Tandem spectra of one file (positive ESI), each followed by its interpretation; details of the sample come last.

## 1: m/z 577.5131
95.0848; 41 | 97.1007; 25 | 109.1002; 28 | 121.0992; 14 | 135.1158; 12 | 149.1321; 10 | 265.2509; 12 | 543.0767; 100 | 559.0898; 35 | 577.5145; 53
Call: Tentative composition C37H69O4+. This spectrum alone may not be enough to confirm it. RT 167 s.

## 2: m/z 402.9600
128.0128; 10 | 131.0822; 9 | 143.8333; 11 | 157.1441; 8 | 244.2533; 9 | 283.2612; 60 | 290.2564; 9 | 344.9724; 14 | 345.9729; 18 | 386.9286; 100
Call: Likely inorganic or metal-containing ion. RT 175 s.

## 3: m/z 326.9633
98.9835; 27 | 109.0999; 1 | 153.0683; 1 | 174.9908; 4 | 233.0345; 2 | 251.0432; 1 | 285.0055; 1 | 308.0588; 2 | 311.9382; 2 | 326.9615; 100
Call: Candidate ion formulas, none certain: C8H9O10P2+ (40% of fragment height). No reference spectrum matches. RT 184 s.

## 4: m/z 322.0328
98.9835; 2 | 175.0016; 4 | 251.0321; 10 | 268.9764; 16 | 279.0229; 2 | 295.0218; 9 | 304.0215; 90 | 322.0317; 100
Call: Neutral losses: HCN to 295.0218. Candidate ion formulas, none certain: C12H13NNaO6S+ (66% of fragment height). If right, neutral C12H13NO6S, [M+Na]+. If C12H13NNaO6S+: fragments: 304.0215 C12H11NNaO5S+, 295.0218 C11H12NaO6S+, 251.0321 C10H12NaO4S+. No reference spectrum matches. RT 188 s.

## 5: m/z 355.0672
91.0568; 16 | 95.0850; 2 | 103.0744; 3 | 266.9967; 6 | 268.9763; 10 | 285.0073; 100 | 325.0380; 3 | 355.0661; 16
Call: Likely siloxane background ion. RT 196 s.

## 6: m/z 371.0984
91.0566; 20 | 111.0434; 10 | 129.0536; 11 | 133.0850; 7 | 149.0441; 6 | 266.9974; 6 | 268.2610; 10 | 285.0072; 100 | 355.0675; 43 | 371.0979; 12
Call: Low-mass fragments fit 133.0850 C6H13O3+, 129.0536 C6H9O3+, 111.0434 C6H7O2+. No formula scored well. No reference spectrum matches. RT 197 s.

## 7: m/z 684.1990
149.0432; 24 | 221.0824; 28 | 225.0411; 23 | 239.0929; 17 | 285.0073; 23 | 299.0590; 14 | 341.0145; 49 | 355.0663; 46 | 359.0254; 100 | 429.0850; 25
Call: Likely siloxane background ion. RT 220 s.

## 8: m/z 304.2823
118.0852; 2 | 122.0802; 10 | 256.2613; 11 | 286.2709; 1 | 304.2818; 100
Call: [M+H]+ of C17H37NO3; a weak lead is N,N-bis(2-hydroxyethyl)tridecan-1-amine oxide, CCCCCCCCCCCCC[N+]([O-])(CCO)CCO or something close to it. Class: Organonitrogen compounds. RT 221 s.
Assigned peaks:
m/z 304.2818 C17H38NO3+ (precursor)
m/z 286.2709 C17H36NO2+ (H2O lost)
m/z 256.2613 C16H34NO+ (CH4O2 lost)
m/z 122.0802 C4H12NO3+
m/z 118.0852 C5H12NO2+
Possible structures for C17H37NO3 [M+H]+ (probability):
N,N-bis(2-hydroxyethyl)tridecan-1-amine oxide, CCCCCCCCCCCCC[N+]([O-])(CCO)CCO (0.39)
other (0.61)

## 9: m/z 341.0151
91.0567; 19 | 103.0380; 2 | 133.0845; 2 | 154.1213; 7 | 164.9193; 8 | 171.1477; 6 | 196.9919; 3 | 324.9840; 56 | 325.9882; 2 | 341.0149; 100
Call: Likely inorganic or metal-containing ion. RT 229 s.

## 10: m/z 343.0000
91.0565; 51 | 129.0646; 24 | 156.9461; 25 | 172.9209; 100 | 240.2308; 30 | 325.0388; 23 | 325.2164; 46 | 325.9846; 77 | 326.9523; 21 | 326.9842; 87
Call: Low-mass fragments fit 129.0646 C5H9N2O2+. No formula scored well. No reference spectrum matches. RT 230 s.

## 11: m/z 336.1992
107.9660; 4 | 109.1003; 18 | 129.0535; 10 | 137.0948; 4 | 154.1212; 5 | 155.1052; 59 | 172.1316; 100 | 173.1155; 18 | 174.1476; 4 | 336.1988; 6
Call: Candidate ion formulas, none certain: C15H30NO7+ (96% of fragment height). If C15H30NO7+: peaks explained: 173.1155 C9H17O3+, 172.1316 C9H18NO2+, 155.1052 C9H15O2+, 154.1212 C9H16NO+, 137.0948 C9H13O+, 129.0535 C6H9O3+, 109.1003 C8H13+. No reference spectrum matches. RT 238 s.

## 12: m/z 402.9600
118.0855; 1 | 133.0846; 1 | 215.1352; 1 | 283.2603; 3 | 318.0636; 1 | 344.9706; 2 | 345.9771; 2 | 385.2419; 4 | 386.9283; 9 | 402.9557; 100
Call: Likely inorganic or metal-containing ion. This scan alone may not settle the call. RT 241 s.

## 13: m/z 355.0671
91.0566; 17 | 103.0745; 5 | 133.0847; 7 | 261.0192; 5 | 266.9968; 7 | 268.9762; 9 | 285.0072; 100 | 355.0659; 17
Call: Likely siloxane background ion. RT 258 s.

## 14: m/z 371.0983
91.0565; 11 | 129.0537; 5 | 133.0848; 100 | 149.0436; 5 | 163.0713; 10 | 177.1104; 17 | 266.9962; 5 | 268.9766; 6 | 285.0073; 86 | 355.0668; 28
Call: Likely siloxane background ion. RT 259 s.

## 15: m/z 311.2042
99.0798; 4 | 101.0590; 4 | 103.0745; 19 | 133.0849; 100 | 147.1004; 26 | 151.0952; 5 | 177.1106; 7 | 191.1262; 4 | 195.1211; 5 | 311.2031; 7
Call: Likely formula C14H30O7 ([M+H]+, ion C14H31O7+). Class: Organooxygen compounds. RT 261 s.
Assigned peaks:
m/z 311.2031 C14H31O7+ (precursor)
m/z 195.1211 C8H19O5+
m/z 191.1262 C9H19O4+
m/z 177.1106 C8H17O4+
m/z 151.0952 C6H15O4+
m/z 147.1004 C7H15O3+
m/z 133.0849 C6H13O3+
m/z 103.0745 C5H11O2+
Possible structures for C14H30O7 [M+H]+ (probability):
COCCOCCOCCOCCOCCOCCOC (0.24)
OCCCOCCOCCOCCOCCOCCCO (0.06)
CC(O)COC(C)COCCOCCOCCOCCO (in silico) (0.03)
CC(O)COCCOCCOCCOCCOCC(C)O (in silico) (0.03)
other (0.64)

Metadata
Source: Homo sapiens
MS platform: LTQ Orbitrap Velos
Preparation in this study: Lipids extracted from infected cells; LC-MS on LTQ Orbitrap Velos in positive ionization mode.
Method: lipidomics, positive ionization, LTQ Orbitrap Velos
Time: 72 h post-infection
Strain: 2B4
Treatment: icSARS-CoV delta ORF6 mutant infection
Material: cells
Dose: MOI 5
Dataset: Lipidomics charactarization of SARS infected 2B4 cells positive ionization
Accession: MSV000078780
